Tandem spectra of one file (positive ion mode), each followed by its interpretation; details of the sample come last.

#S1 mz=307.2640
95.0862:253[C7H11+] 97.1013:39[C7H13+] 109.1017:105[C8H13+] 113.0591:42[C6H9O2+] 115.0714:38 119.0859:54[C9H11+] 123.1164:185[C9H15+] 137.0983:35 137.1328:40[C10H17+] 145.0990:51 147.1161:50[C11H15+] 149.1300:80 151.1519:82 173.1345:77 177.1268:67[C12H17O+] 178.1682:42 179.1738:40 185.1400:39 187.1491:45 225.1760:57 239.0215:50 243.2102:160[C18H27+ (loss of C2H8O2)] 244.2163:150 251.2096:41 261.2213:293[C18H29O+ (loss of C2H6O)] 262.2226:92 305.2092:51 307.2635:999[precursor]
Tentatively the lipid FA 18:3 ethyl ester (C20H34O2, [M+H]+). Observed at 7.1 min.

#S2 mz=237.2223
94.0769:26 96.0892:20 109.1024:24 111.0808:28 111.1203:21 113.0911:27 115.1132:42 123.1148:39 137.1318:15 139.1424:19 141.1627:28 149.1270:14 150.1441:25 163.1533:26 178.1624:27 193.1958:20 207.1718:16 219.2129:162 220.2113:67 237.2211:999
The ion is C16H29O+. A better scan would help confirm this. Observed at 7.2 min.

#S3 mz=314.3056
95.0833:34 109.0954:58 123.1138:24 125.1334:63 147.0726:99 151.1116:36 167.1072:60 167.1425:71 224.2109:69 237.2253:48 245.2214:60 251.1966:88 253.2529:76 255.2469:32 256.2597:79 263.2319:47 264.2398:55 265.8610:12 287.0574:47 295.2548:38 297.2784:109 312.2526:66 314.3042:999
Ion formula probably C19H40NO2+. Observed at 7.1 min.

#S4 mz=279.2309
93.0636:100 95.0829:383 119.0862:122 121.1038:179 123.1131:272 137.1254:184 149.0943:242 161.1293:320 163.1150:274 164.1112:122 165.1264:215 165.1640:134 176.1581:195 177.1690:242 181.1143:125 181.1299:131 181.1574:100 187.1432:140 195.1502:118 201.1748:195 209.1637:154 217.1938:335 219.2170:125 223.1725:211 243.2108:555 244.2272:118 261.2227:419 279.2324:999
The ion is C18H31O2+. Some main peaks are unassigned, so the spectrum may be mixed. Observed at 7.1 min.

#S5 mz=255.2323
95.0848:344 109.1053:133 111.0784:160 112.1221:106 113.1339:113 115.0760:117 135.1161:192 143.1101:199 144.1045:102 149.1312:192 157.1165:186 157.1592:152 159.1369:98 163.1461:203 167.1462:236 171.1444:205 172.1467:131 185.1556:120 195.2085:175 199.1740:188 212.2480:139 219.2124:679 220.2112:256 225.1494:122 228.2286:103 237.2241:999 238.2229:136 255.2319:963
The ion is C16H31O2+. Observed at 7.1 min.

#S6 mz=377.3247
89.0601:182 90.0621:18 107.0782:34 109.0624:20 117.0927:20 133.0865:129 147.1148:29 175.1494:38[C13H19+] 177.1101:74 179.1032:29 183.2076:38 185.1199:40 185.2181:25 195.1222:643[C8H19O5+] 196.1282:133 204.1784:17 271.2605:54 289.2656:30 294.2444:16 315.2826:56 331.2938:29 332.1803:21 336.2238:21 339.2221:35 339.2671:17 357.2724:26 375.2792:17 377.3232:999[precursor]
Ion C21H45O5+, likely [M+H]+ of C21H44O5; structure open. A better scan would help confirm this. Observed at 7.1 min.
Chance of each structure for C21H44O5 [M+H]+: 2-[2-[2-(2-tridecoxyethoxy)ethoxy]ethoxy]ethanol, CCCCCCCCCCCCCOCCOCCOCCOCCO 0.30; 1-[2-[2-[2-(2-pentoxyethoxy)ethoxy]ethoxy]ethoxy]octane, CCCCCCCCOCCOCCOCCOCCOCCCCC 0.04; 1-[2-[2-[2-(2-hexoxyethoxy)ethoxy]ethoxy]ethoxy]heptane, CCCCCCCOCCOCCOCCOCCOCCCCCC 0.04; 2-[2-[2-(2-tridecan-6-yloxyethoxy)ethoxy]ethoxy]ethanol, CCCCCCCC(CCCCC)OCCOCCOCCOCCO 0.03; something else 0.59

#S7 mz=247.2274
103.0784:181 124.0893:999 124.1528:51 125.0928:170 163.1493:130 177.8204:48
Ion formula probably C14H31O3+. A better scan would help confirm this. Observed at 7.1 min.

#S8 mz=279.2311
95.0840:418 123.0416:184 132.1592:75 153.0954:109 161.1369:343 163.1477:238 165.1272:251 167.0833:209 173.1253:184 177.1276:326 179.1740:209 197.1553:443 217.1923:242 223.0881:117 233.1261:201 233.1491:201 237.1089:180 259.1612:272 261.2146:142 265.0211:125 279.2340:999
Ion C18H31O2+, likely [M+H]+ of C18H30O2; structure open. Observed at 7.1 min.

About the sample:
Species: Homo sapiens
Acquired on: maXis
Preparation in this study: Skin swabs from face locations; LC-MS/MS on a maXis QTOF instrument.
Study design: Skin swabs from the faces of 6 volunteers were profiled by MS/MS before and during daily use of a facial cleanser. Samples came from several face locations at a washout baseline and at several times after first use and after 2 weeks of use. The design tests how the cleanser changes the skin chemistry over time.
Sample: material: facial skin swab; time: day 14, 24 hours after use; treatment: Colgate facial cleanser
Dataset: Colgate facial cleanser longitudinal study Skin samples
